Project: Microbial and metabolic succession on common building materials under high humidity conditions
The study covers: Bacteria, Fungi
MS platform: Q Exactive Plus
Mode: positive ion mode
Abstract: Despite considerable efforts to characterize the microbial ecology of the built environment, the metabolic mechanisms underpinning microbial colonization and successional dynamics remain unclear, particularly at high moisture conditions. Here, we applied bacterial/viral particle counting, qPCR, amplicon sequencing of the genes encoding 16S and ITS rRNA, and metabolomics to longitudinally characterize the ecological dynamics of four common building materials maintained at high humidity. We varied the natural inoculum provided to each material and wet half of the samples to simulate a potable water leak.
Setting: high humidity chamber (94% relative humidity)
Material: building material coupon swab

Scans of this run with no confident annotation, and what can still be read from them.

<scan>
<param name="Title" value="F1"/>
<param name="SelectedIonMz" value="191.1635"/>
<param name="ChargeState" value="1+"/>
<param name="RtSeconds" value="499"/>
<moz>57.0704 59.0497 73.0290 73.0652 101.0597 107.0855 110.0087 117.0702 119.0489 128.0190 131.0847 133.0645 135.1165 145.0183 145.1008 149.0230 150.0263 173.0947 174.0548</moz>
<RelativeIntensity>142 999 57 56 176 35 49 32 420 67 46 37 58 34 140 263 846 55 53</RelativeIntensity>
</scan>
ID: Ion formula probably C10H23O3+. Some main peaks are unassigned, so the spectrum may be mixed.

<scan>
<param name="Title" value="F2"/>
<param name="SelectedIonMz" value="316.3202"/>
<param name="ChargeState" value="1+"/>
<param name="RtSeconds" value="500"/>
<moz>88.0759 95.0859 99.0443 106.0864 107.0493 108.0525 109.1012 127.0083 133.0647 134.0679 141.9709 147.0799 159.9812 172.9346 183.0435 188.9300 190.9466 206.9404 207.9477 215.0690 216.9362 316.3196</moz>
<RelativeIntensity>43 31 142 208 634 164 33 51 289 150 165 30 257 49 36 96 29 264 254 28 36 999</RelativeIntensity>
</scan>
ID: Composition C19H42NO2+; not identified further.

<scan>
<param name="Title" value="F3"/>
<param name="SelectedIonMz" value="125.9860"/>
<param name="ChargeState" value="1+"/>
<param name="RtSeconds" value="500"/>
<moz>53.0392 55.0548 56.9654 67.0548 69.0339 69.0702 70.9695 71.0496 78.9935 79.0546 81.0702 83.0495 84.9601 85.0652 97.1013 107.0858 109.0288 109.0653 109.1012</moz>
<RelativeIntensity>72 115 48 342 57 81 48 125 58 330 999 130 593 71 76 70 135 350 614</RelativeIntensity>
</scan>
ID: No formula scored well. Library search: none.
